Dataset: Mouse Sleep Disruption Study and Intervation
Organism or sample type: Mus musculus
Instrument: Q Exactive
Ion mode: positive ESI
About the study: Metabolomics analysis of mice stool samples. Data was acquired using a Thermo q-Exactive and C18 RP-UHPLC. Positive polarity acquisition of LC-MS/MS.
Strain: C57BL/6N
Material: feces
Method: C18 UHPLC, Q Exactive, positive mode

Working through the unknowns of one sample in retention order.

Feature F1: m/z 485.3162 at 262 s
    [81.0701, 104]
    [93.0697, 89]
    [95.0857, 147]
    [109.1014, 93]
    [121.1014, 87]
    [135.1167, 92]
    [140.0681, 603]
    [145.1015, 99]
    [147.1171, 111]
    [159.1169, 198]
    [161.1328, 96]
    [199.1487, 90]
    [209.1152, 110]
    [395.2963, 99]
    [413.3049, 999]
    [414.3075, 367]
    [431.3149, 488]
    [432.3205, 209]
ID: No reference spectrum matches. No confident formula. By mass alone: 161.1328 C12H17+, 159.1169 C12H15+, 147.1171 C11H15+, 145.1015 C11H13+, 135.1167 C10H15+, 121.1014 C9H13+, 109.1014 C8H13+, 95.0857 C7H11+, 93.0697 C7H9+, 81.0701 C6H9+.

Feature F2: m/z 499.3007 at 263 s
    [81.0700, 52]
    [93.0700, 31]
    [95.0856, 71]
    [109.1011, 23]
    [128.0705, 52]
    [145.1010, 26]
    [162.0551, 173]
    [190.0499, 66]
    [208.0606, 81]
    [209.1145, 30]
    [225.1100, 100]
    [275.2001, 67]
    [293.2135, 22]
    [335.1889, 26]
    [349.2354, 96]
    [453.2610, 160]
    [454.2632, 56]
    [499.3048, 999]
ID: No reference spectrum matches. No confident formula. Neutral losses: C2H6O to 453.2610. By mass alone: 145.1010 C11H13+, 109.1011 C8H13+, 95.0856 C7H11+, 93.0700 C7H9+, 81.0700 C6H9+.

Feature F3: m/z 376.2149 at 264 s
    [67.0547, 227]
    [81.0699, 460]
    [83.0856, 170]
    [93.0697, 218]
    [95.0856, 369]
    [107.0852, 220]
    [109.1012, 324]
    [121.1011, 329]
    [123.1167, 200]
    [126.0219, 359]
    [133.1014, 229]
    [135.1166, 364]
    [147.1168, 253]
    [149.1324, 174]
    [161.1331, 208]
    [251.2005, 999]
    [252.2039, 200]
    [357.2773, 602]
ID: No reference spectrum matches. No confident formula. By mass alone: 161.1331 C12H17+, 149.1324 C11H17+, 147.1168 C11H15+, 135.1166 C10H15+, 133.1014 C10H13+, 123.1167 C9H15+, 121.1011 C9H13+, 109.1012 C8H13+, 107.0852 C8H11+, 95.0856 C7H11+, 93.0697 C7H9+, 83.0856 C6H11+, 81.0699 C6H9+, 67.0547 C5H7+.

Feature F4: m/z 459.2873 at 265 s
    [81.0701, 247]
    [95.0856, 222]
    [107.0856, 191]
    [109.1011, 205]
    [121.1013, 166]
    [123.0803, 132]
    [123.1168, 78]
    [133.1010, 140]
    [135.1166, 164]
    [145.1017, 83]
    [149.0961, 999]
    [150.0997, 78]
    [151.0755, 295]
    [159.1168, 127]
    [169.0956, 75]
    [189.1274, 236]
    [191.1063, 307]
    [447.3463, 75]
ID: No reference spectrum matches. Ranked ion formulas (unconfirmed): C24H44O6P+ (score 0.53, explains 90%); C31H39O3+ (score 0.21, explains 90%). The first would be C24H43O6P as [M+H]+. Assuming C24H44O6P+: fragment formulas: 191.1063 C12H15O2+, 189.1274 C13H17O+, 159.1168 C12H15+, 151.0755 C9H11O2+, 149.0961 C10H13O+, 145.1017 C11H13+, 135.1166 C10H15+, 133.1010 C10H13+, 123.1168 C9H15+, 123.0803 C8H11O+, 121.1013 C9H13+, 109.1011 C8H13+, 107.0856 C8H11+, 95.0856 C7H11+, 81.0701 C6H9+.

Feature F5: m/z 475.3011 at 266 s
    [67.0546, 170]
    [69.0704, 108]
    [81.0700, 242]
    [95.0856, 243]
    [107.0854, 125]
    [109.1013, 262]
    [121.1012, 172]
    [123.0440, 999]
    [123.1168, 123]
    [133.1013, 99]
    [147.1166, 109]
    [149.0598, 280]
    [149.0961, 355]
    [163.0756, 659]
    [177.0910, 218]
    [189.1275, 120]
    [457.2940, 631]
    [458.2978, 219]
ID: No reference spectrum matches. Ranked ion formulas (unconfirmed): C26H44NaO6+ (score 0.60, explains 100%). The first would be C26H44O6 as [M+Na]+. Assuming C26H44NaO6+: main product ions: 457.2940 C26H42NaO5+, 189.1275 C13H17O+, 177.0910 C11H13O2+, 163.0756 C10H11O2+, 149.0961 C10H13O+, 149.0598 C9H9O2+, 147.1166 C11H15+, 133.1013 C10H13+, 123.1168 C9H15+, 123.0440 C7H7O2+, 121.1012 C9H13+, 109.1013 C8H13+, 107.0854 C8H11+, 95.0856 C7H11+, 81.0700 C6H9+, 69.0704 C5H9+, 67.0546 C5H7+.

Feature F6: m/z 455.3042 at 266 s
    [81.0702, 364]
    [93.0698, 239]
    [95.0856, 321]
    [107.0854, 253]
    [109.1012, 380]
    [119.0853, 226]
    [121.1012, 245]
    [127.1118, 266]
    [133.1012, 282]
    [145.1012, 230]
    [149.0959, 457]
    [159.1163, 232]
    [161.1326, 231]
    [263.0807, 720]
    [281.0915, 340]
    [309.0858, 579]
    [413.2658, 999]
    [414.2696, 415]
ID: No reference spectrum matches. No confident formula. By mass alone: 161.1326 C12H17+, 159.1163 C12H15+, 145.1012 C11H13+, 133.1012 C10H13+, 121.1012 C9H13+, 119.0853 C9H11+, 109.1012 C8H13+, 107.0854 C8H11+, 95.0856 C7H11+, 93.0698 C7H9+, 81.0702 C6H9+.

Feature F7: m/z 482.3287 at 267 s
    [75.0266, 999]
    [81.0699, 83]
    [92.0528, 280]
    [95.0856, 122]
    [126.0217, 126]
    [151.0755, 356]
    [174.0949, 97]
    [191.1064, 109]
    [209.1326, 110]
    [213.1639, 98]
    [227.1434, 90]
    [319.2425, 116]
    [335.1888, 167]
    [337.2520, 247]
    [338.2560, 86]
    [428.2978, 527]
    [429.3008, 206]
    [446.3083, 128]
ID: [M+H]+ of C27H47NO4S; a weak lead is CSCCNC(=O)CCC(C)C1CCC2C3C(O)CC4CC(O)CCC4(C)C3CC(O)C12C or something close to it. Class: Steroids and steroid derivatives.
Peak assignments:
- 75.0266: C3H7S+
- 81.0699: C6H9+
- 92.0528: C3H10NS+
- 95.0856: C7H11+
- 126.0217: C2H8NO3S+
- 151.0755: C9H11O2+
- 174.0949: C8H16NOS+
- 191.1064: C12H15O2+
- 209.1326: C16H17+
- 213.1639: C16H21+
- 227.1434: C16H19O+
- 319.2425: C24H31+
- 337.2520: C24H33O+
- 428.2978: C27H42NOS+ (3 H2O lost)
- 446.3083: C27H44NO2S+ (2 H2O lost)
Candidates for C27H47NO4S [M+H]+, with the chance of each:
- CSCCNC(=O)CCC(C)C1CCC2C3C(O)CC4CC(O)CCC4(C)C3CC(O)C12C, p=0.40
- CSCCNC(=O)CCC(C)C1CCC2C3C(O)C(O)C4CC(O)CCC4(C)C3CCC12C, p=0.13
- none of these, p=0.47

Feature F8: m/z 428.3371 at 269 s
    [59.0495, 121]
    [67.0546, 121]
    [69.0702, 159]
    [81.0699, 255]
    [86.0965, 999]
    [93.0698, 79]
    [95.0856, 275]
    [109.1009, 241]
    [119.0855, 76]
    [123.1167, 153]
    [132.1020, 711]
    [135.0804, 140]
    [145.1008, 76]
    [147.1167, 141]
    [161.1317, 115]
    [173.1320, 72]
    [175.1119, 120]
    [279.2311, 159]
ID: C24H46NO5+; most likely C24H45NO5 as [M+H]+. No structure assigned.
Peak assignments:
- 59.0495: C3H7O+
- 67.0546: C5H7+
- 69.0702: C5H9+
- 81.0699: C6H9+
- 86.0965: C5H12N+
- 93.0698: C7H9+
- 95.0856: C7H11+
- 109.1009: C8H13+
- 119.0855: C9H11+
- 123.1167: C9H15+
- 132.1020: C6H14NO2+
- 135.0804: C9H11O+
- 145.1008: C11H13+
- 147.1167: C11H15+
- 161.1317: C12H17+
- 173.1320: C13H17+
- 175.1119: C12H15O+
- 279.2311: C18H31O2+

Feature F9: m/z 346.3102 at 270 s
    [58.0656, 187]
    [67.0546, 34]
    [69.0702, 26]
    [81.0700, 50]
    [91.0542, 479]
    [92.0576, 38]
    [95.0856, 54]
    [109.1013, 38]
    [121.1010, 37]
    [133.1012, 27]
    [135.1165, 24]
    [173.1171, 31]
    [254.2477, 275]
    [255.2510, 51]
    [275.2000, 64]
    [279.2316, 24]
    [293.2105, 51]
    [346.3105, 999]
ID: [M]+ of C23H40NO; a weak lead is CC(=O)CCCCCCCCCCCC[N+](C)(C)Cc1ccccc1 or something close to it.
Peak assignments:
- 58.0656: C3H8N+
- 67.0546: C5H7+
- 69.0702: C5H9+
- 81.0700: C6H9+
- 91.0542: C7H7+
- 95.0856: C7H11+
- 109.1013: C8H13+
- 121.1010: C9H13+
- 133.1012: C10H13+
- 135.1165: C10H15+
- 254.2477: C16H32NO+ (C7H8 lost)
- 346.3105: precursor
Candidates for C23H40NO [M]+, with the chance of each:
- CC(=O)CCCCCCCCCCCC[N+](C)(C)Cc1ccccc1, p=0.68
- none of these, p=0.32

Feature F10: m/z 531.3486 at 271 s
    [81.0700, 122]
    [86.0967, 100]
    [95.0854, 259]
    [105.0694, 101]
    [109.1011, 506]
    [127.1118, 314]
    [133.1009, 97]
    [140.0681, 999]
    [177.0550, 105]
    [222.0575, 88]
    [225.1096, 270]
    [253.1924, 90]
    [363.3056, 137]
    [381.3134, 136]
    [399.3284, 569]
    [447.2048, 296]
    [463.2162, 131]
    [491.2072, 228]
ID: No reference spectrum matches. No confident formula. By mass alone: 133.1009 C10H13+, 109.1011 C8H13+, 105.0694 C8H9+, 95.0854 C7H11+, 86.0967 C5H12N+, 81.0700 C6H9+.

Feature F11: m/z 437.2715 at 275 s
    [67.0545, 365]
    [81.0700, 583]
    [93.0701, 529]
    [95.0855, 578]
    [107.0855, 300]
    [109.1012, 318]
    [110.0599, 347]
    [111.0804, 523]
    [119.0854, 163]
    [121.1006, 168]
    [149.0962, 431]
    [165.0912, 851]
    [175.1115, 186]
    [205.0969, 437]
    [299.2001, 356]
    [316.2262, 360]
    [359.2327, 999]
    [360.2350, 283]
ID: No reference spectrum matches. No confident formula. By mass alone: 121.1006 C9H13+, 119.0854 C9H11+, 109.1012 C8H13+, 107.0855 C8H11+, 95.0855 C7H11+, 93.0701 C7H9+, 81.0700 C6H9+, 67.0545 C5H7+.

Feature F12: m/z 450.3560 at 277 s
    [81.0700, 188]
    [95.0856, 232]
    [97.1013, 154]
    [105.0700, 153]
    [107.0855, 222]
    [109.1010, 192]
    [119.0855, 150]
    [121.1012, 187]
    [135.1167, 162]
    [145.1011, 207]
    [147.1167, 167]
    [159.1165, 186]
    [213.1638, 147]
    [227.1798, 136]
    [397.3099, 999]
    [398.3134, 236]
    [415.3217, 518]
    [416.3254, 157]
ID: C27H48NO4+; most likely C27H44O4 as [M+NH4]+. No structure assigned. Class: Steroids and steroid derivatives.
Peak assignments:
- 81.0700: C6H9+
- 95.0856: C7H11+
- 97.1013: C7H13+
- 105.0700: C8H9+
- 107.0855: C8H11+
- 109.1010: C8H13+
- 119.0855: C9H11+
- 121.1012: C9H13+
- 135.1167: C10H15+
- 145.1011: C11H13+
- 147.1167: C11H15+
- 159.1165: C12H15+
- 213.1638: C16H21+
- 227.1798: C17H23+
- 397.3099: C27H41O2+ (2 H2O + NH3 lost)
- 415.3217: C27H43O3+ (H2O + NH3 lost)
Candidates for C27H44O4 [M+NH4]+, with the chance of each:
- 3beta,7alpha-Dihydroxy-5-cholestenoate, CC(CCCC(C)C1CCC2C3C(O)C=C4CC(O)CCC4(C)C3CCC12C)C(=O)O, p=0.17
- CC(CCCC(C)C1CCC2C3=CCC4CC(O)CCC4(C)C3CC(O)C21C)C(=O)O (in silico), p=0.03
- none of these, p=0.80

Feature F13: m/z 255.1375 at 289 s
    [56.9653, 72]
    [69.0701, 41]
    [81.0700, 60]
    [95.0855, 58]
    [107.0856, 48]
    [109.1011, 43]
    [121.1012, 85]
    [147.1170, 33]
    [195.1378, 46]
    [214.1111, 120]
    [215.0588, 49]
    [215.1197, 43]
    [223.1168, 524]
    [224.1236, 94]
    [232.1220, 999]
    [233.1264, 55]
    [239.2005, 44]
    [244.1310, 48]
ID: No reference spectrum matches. No confident formula. By mass alone: 121.1012 C9H13+, 95.0855 C7H11+, 81.0700 C6H9+.

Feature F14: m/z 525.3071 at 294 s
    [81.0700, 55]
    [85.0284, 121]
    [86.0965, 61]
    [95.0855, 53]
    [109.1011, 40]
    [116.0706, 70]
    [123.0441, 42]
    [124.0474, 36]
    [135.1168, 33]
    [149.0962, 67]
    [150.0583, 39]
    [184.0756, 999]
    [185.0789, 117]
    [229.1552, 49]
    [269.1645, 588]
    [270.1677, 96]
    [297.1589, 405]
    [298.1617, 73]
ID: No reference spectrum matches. No confident formula. By mass alone: 116.0706 C5H10NO2+, 95.0855 C7H11+, 86.0965 C5H12N+, 85.0284 C4H5O2+, 81.0700 C6H9+.

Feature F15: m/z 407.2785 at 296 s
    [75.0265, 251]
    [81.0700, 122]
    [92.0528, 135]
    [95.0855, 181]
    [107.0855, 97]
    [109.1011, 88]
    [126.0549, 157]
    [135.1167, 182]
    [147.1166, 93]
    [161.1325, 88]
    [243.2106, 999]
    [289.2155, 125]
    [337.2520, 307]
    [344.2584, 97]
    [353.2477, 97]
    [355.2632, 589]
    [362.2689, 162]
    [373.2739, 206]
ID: Ion formula probably C24H39O5+.

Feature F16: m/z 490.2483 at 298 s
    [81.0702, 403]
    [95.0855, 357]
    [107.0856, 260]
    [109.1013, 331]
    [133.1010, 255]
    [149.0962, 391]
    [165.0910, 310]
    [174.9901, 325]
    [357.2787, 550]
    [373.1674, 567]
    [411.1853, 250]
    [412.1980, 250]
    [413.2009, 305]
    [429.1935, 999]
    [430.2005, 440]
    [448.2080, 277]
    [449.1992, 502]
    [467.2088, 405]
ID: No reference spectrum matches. Ranked ion formulas (unconfirmed): C27H37KN3O3+ (score 0.46, explains 81%). By mass alone: 133.1010 C10H13+, 109.1013 C8H13+, 107.0856 C8H11+, 95.0855 C7H11+, 81.0702 C6H9+.

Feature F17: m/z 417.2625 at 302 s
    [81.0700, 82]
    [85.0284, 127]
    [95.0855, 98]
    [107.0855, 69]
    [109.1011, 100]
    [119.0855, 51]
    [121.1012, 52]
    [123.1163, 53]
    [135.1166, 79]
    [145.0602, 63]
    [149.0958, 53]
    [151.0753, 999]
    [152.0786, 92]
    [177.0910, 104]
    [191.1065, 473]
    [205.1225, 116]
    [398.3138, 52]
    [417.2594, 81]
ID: Ion formula probably C25H37O5+.
Peak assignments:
- 81.0700: C6H9+
- 85.0284: C4H5O2+
- 95.0855: C7H11+
- 107.0855: C8H11+
- 109.1011: C8H13+
- 119.0855: C9H11+
- 121.1012: C9H13+
- 123.1163: C9H15+
- 135.1166: C10H15+
- 149.0958: C10H13O+
- 151.0753: C9H11O2+
- 177.0910: C11H13O2+
- 191.1065: C12H15O2+
- 205.1225: C13H17O2+
- 417.2594: precursor

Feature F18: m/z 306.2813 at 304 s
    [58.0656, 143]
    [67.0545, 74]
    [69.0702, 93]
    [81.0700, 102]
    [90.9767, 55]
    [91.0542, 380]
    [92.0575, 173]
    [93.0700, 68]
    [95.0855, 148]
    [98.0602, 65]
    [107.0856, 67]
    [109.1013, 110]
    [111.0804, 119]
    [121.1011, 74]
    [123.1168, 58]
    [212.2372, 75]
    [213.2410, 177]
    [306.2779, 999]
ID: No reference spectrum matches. No confident formula. By mass alone: 95.0855 C7H11+, 93.0700 C7H9+, 91.0542 C7H7+, 81.0700 C6H9+, 69.0702 C5H9+, 67.0545 C5H7+, 58.0656 C3H8N+. Often a marker: 91.0542 (benzyl or tropylium); isomers are possible.

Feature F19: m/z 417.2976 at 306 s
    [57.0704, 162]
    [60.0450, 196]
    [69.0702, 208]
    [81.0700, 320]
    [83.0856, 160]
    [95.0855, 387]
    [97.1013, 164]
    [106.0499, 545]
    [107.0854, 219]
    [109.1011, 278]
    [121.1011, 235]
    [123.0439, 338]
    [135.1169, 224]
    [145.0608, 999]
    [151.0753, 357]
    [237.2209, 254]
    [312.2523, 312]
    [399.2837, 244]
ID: C21H41N2O6+; most likely C21H40N2O6 as [M+H]+. No structure assigned. A better scan would help confirm this.
Peak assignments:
- 57.0704: C4H9+
- 60.0450: C2H6NO+
- 69.0702: C5H9+
- 81.0700: C6H9+
- 83.0856: C6H11+
- 95.0855: C7H11+
- 97.1013: C7H13+
- 106.0499: C3H8NO3+
- 107.0854: C8H11+
- 109.1011: C8H13+
- 121.1011: C9H13+
- 123.0439: C7H7O2+
- 135.1169: C10H15+
- 145.0608: C5H9N2O3+
- 151.0753: C9H11O2+
- 237.2209: C16H29O+
- 312.2523: C18H34NO3+
- 399.2837: C21H39N2O5+ (H2O lost)
Candidates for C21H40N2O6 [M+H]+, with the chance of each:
- CCCCCCCCCCCCCC(O)CC(=O)NCC(=O)NC(CO)C(=O)O (in silico), p=0.12
- CC(C)CCCCCCCCCCC(O)CC(=O)NCC(=O)NC(CO)C(=O)O (in silico), p=0.05
- none of these, p=0.83

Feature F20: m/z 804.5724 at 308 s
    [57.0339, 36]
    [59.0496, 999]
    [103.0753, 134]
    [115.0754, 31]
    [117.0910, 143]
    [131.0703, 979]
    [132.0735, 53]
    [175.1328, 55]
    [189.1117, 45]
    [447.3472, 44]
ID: Ion formula probably C39H82NO15+.
Peak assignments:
- 59.0496: C3H7O+
- 103.0753: C5H11O2+
- 117.0910: C6H13O2+
- 131.0703: C6H11O3+
- 175.1328: C9H19O3+
- 189.1117: C9H17O4+
Candidates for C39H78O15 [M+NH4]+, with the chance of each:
- CC(O)COC(C)COC(C)COC(C)COC(C)COC(C)COC(C)COC(C)COC(C)COC(C)COC(C)COC(C)COC(C)C(=O)O (in silico), p=0.11
- CC(O)COC(C)COC(C)COC(C)COC(C)COC(C)COC(C)COC(C)COC(C)COC(C)COC(C)COC(C)COCCC(=O)O, p=0.06
- none of these, p=0.83

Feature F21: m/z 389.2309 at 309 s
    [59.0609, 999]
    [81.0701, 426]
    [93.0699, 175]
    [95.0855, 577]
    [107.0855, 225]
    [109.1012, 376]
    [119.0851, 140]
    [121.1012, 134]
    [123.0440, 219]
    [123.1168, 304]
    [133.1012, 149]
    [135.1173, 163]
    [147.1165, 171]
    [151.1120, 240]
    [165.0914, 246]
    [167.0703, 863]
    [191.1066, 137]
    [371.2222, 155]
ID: Ion formula probably C21H34NaO5+. Another ion of the same compound would help confirm this.
Peak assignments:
- 81.0701: C6H9+
- 93.0699: C7H9+
- 95.0855: C7H11+
- 107.0855: C8H11+
- 109.1012: C8H13+
- 119.0851: C9H11+
- 121.1012: C9H13+
- 123.0440: C7H7O2+
- 123.1168: C9H15+
- 133.1012: C10H13+
- 135.1173: C10H15+
- 147.1165: C11H15+
- 151.1120: C10H15O+
- 165.0914: C10H13O2+
- 167.0703: C9H11O3+
- 191.1066: C12H15O2+

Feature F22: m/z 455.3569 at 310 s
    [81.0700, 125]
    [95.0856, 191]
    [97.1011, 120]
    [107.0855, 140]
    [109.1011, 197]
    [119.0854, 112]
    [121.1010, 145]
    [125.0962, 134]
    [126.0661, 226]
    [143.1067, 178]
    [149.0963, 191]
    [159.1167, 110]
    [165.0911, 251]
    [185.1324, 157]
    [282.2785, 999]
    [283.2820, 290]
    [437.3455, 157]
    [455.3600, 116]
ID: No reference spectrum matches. No confident formula. Neutral losses: H2O to 437.3455. By mass alone: 159.1167 C12H15+, 149.0963 C10H13O+, 121.1010 C9H13+, 119.0854 C9H11+, 109.1011 C8H13+, 107.0855 C8H11+, 97.1011 C7H13+, 95.0856 C7H11+, 81.0700 C6H9+.
